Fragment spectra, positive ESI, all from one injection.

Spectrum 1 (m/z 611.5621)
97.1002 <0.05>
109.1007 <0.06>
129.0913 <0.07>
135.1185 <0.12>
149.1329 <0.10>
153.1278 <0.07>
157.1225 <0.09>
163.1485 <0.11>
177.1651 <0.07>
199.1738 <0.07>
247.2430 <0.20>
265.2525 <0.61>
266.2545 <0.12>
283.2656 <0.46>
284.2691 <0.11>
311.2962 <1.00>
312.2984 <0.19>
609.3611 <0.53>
Ion formula probably C38H75O5+. This ion alone may not settle the call. Eluted at 9.5 min.

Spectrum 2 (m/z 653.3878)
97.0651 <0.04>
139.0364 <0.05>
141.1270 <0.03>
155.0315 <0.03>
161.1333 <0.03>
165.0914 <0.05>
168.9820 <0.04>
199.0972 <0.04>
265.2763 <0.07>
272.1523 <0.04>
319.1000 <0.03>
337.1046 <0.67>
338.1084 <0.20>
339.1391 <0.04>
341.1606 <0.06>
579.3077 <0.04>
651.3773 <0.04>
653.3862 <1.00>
Ion formula probably C35H57O11+. This scan alone may not settle the call. Eluted at 9.5 min.

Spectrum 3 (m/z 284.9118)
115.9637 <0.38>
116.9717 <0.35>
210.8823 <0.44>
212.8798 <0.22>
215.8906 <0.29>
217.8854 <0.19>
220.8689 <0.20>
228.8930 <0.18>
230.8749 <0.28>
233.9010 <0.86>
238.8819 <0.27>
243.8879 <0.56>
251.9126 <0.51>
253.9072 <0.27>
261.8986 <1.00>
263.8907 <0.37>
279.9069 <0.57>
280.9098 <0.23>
Reads as inorganic or metal-containing ion. Estimated probability 0.80. Eluted at 9.5 min.

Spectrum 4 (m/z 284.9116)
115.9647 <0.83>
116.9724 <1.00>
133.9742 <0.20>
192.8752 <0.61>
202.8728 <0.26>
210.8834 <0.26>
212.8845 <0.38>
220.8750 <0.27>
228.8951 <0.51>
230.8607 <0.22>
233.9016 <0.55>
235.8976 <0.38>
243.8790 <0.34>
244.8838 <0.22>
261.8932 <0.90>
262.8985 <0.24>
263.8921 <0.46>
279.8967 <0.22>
Reads as inorganic or metal-containing ion. Estimated probability 0.65. Eluted at 9.5 min.

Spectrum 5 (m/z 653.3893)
115.0768 <0.04>
147.0871 <0.04>
197.0836 <0.04>
199.0629 <0.04>
216.0951 <0.04>
240.8736 <0.04>
265.2542 <0.03>
266.0091 <0.03>
337.1077 <0.57> <C20H17O5+>
338.1093 <0.17>
339.1221 <0.04> <C20H19O5+>
404.2069 <0.04>
434.2173 <0.04>
632.6639 <0.04>
633.6226 <0.04>
649.4602 <0.05>
650.4766 <0.04>
653.3896 <1.00> <C35H57O11+ precursor>
Ion formula probably C35H57O11+. This scan alone may not settle the call. Estimated probability 0.70. Eluted at 9.5 min.

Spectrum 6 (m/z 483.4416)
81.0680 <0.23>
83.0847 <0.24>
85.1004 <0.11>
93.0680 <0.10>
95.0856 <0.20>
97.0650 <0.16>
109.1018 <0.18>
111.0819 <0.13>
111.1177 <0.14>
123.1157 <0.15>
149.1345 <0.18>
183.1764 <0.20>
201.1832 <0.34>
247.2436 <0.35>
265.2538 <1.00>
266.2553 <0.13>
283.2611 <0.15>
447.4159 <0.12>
Ion formula probably C30H59O4+. This scan alone may not settle the call. Eluted at 9.5 min.

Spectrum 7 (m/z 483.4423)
81.0695 <0.35> <C6H9+>
85.1015 <0.23> <C6H13+>
95.0863 <0.43> <C7H11+>
97.1011 <0.33> <C7H13+>
109.1005 <0.36> <C8H13+>
121.1017 <0.17> <C9H13+>
123.1152 <0.17>
135.1186 <0.21>
165.1638 <0.17> <C12H21+>
183.1763 <0.20>
201.1853 <0.58> <C12H25O2+>
219.1978 <0.22>
237.2210 <0.11> <C16H29O+>
247.2442 <0.30>
248.2504 <0.20>
265.2548 <1.00>
266.2577 <0.22>
447.4188 <0.24> <C30H55O2+>
C30H59O4+; most likely C30H58O4 as [M+H]+. No structure assigned. Likely class: Fatty Acyls. Estimated probability 0.98. Eluted at 9.5 min.
Candidates for C30H58O4 [M+H]+, with the chance of each: 10-dodecanoyloxyoctadecanoic acid, CCCCCCCCCCCC(=O)OC(CCCCCCCC)CCCCCCCCC(=O)O (16%) | 12-dodecanoyloxyoctadecanoic acid, CCCCCCCCCCCC(=O)OC(CCCCCC)CCCCCCCCCCC(=O)O (8%) | 11-dodecanoyloxyoctadecanoic acid, CCCCCCCCCCCC(=O)OC(CCCCCCC)CCCCCCCCCC(=O)O (4%) | FAHFA 30:0, CCCCCCCCCCCC(=O)OC(CCCCCCCCC)CCCCCCCC(=O)O (4%) | 13-dodecanoyloxyoctadecanoic acid, CCCCCCCCCCCC(=O)OC(CCCCC)CCCCCCCCCCCC(=O)O (3%) | other (65%)

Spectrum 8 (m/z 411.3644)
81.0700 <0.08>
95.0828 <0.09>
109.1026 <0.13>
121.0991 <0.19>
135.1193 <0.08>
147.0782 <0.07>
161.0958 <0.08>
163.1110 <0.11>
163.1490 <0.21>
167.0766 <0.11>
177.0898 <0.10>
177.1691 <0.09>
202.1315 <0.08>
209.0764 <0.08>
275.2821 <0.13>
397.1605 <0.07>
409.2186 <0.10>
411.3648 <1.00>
Fragments with one fitting formula: 81.0700 C6H9+. Eluted at 9.6 min.

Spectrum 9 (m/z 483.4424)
83.0821 <0.16>
89.0571 <0.10>
97.0984 <0.18>
107.0837 <0.12>
109.0995 <0.23>
111.1165 <0.13> <C8H15+>
135.1174 <0.15> <C10H15+>
149.1322 <0.14> <C11H17+>
153.1264 <0.10>
165.1631 <0.13> <C12H21+>
171.1410 <0.15>
181.1572 <0.15>
183.1747 <0.27> <C12H23O+>
201.1855 <0.39> <C12H25O2+>
247.2427 <0.26> <C18H31+>
265.2531 <1.00> <C18H33O+>
266.2573 <0.19>
447.4282 <0.20>
C30H59O4+; most likely C30H58O4 as [M+H]+. No structure assigned. This scan alone may not settle the call. Estimated probability 0.77. Eluted at 9.6 min.
Candidates for C30H58O4 [M+H]+, with the chance of each: 4-dodecanoyloxyoctadecanoic acid, CCCCCCCCCCCCCCC(CCC(=O)O)OC(=O)CCCCCCCCCCC (15%) | 5-dodecanoyloxyoctadecanoic acid, CCCCCCCCCCCCCC(CCCC(=O)O)OC(=O)CCCCCCCCCCC (8%) | FAHFA 30:0, CCCCCCCCCCCC(=O)OC(CCCCCCCCC)CCCCCCCC(=O)O (6%) | 8-dodecanoyloxyoctadecanoic acid, CCCCCCCCCCCC(=O)OC(CCCCCCCCCC)CCCCCCC(=O)O (4%) | 10-dodecanoyloxyoctadecanoic acid, CCCCCCCCCCCC(=O)OC(CCCCCCCC)CCCCCCCCC(=O)O (3%) | other (64%)

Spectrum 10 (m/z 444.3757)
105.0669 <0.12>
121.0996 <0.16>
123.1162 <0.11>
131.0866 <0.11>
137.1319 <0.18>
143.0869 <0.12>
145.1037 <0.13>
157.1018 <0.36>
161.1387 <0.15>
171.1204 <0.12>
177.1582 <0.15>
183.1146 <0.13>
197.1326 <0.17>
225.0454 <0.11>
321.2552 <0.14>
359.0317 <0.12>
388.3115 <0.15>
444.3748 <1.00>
Losses from the precursor: C4H8 to 388.3115. Fragments with one fitting formula: 157.1018 C12H13+, 137.1319 C10H17+, 123.1162 C9H15+. Eluted at 9.6 min.

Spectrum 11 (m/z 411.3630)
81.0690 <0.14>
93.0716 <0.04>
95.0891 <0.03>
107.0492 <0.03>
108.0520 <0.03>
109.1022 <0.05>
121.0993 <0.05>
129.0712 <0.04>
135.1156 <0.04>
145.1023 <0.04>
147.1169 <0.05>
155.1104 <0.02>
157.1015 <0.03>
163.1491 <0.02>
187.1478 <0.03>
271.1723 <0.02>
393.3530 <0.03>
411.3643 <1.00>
Ion formula probably C29H47O+. Eluted at 9.6 min.

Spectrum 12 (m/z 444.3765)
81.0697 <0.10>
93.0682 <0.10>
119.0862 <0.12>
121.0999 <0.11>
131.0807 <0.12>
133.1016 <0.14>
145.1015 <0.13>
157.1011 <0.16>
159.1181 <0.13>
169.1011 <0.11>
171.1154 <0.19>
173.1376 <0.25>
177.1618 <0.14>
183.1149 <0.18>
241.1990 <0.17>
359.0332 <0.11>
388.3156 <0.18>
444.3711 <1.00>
Fragments with one fitting formula: 169.1011 C13H13+, 157.1011 C12H13+, 145.1015 C11H13+, 133.1016 C10H13+, 119.0862 C9H11+, 81.0697 C6H9+. Eluted at 9.6 min.

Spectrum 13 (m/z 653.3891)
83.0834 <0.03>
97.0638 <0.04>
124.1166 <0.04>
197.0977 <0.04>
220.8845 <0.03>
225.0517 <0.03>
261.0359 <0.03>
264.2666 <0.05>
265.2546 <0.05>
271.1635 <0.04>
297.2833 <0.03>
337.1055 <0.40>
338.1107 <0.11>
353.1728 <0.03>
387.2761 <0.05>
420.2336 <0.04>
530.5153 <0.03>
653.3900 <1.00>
Ion formula probably C35H57O11+. This scan alone may not settle the call. Eluted at 9.7 min.

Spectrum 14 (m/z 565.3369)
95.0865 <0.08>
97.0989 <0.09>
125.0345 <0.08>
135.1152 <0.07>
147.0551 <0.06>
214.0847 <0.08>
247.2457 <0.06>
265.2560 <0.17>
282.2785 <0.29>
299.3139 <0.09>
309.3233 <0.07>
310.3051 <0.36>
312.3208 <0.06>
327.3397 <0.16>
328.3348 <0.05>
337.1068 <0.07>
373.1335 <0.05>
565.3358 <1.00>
Fragments with one fitting formula: 125.0345 C5H5N2O2+. Eluted at 9.7 min.

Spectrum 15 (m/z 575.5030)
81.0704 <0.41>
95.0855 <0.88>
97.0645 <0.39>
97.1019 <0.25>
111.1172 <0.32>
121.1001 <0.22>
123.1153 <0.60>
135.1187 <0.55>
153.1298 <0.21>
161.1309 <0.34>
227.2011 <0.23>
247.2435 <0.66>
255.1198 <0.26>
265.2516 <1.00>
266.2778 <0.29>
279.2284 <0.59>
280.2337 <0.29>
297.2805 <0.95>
Ion formula probably C37H67O4+. This scan alone may not settle the call. Eluted at 9.7 min.

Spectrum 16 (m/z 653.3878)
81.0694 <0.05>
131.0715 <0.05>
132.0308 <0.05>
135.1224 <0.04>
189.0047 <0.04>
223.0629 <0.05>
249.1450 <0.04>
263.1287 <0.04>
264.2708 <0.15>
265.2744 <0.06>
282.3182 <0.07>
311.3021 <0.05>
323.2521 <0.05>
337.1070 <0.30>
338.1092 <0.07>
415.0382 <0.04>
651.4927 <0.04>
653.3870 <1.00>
Fragments with one fitting formula: 81.0694 C6H9+. Eluted at 9.7 min.

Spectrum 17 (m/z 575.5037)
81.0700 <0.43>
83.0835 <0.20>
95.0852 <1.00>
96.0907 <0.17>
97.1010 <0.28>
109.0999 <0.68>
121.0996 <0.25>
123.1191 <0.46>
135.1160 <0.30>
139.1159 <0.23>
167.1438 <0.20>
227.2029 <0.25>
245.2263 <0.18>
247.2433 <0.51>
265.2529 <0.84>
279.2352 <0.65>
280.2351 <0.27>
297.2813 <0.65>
Ion formula probably C37H67O4+. Eluted at 9.7 min.

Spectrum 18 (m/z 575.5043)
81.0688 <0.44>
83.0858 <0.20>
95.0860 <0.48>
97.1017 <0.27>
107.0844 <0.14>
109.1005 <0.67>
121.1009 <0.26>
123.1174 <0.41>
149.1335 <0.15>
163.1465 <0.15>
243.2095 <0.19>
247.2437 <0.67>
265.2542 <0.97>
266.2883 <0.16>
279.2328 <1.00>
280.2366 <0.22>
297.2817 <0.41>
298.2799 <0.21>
Ion formula probably C37H67O4+. Eluted at 9.7 min.

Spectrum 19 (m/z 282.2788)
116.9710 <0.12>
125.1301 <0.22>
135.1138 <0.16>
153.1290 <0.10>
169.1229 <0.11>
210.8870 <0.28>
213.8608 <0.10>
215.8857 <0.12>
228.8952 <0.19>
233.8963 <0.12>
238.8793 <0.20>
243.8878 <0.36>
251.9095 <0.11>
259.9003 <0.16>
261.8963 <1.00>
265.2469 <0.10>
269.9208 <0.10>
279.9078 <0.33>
Unknown. Eluted at 9.7 min.

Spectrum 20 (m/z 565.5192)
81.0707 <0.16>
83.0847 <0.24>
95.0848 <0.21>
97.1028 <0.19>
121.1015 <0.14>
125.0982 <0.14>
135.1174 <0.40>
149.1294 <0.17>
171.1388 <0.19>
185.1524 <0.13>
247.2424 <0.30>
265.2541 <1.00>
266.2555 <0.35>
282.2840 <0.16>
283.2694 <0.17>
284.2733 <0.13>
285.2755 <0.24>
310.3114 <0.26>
Ion formula C36H69O4+; adduct and structure open. Eluted at 9.7 min.

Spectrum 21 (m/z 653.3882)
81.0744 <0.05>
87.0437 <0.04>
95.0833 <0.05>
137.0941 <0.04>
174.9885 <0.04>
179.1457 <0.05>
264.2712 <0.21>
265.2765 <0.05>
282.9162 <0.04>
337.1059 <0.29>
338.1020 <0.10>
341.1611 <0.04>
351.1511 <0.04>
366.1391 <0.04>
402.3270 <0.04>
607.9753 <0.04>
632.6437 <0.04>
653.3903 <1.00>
Fragments with one fitting formula: 87.0437 C4H7O2+. Eluted at 9.7 min.

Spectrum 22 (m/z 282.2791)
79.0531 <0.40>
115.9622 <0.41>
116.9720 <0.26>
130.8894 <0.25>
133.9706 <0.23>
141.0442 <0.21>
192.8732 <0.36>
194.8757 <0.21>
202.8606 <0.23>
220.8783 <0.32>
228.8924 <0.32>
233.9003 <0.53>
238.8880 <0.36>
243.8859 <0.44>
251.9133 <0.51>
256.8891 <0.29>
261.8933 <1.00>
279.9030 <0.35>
Not annotated. Eluted at 9.8 min.

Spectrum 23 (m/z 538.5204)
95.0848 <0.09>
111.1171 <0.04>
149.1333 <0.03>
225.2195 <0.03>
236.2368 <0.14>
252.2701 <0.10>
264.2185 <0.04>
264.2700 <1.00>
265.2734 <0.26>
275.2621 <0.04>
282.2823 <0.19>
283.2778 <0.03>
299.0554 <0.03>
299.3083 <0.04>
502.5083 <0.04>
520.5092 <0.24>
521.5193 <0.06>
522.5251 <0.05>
Probably Cer 34:1;O2, C34H67NO3, as [M+H]+. Eluted at 9.8 min.

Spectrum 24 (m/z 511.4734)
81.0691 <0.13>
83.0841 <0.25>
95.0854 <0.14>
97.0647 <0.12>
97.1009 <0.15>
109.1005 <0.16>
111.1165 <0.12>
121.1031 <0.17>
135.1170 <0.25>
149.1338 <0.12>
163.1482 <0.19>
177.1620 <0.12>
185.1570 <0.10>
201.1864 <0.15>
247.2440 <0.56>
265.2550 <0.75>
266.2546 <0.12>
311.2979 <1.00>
Ion formula probably C32H63O4+. This scan alone may not settle the call. Eluted at 9.8 min.

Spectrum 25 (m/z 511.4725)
81.0713 <0.11>
83.0858 <0.32> <C6H11+>
93.0696 <0.11> <C7H9+>
95.0849 <0.29> <C7H11+>
97.1011 <0.33> <C7H13+>
111.0819 <0.22>
135.1155 <0.29>
149.1361 <0.22>
163.1501 <0.11>
201.1885 <0.21>
213.1881 <0.13>
219.1329 <0.10>
247.2434 <0.77>
248.2434 <0.11>
265.2531 <1.00> <C18H33O+>
266.2581 <0.27>
311.2956 <0.90> <C20H39O2+>
312.2956 <0.27>
Ion formula probably C32H63O4+. This scan alone may not settle the call. Estimated probability 0.86. Eluted at 9.8 min.

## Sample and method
Organism or sample type: Homo sapiens
MS platform: maXis
Study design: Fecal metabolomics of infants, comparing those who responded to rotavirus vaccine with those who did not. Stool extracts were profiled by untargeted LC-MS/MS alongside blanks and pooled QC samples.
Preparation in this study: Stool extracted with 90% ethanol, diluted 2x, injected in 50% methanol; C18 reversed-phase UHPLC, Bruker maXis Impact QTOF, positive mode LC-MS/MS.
This injection: clinical group: rotavirus vaccine non-responder; extract: 90% ethanol; treatment: antibiotic use: <1 month; material: stool; cesarean delivery: No
Title: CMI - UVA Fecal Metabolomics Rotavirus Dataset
Keywords: CMI, GNPS, Fecal, Metabolomics
MassIVE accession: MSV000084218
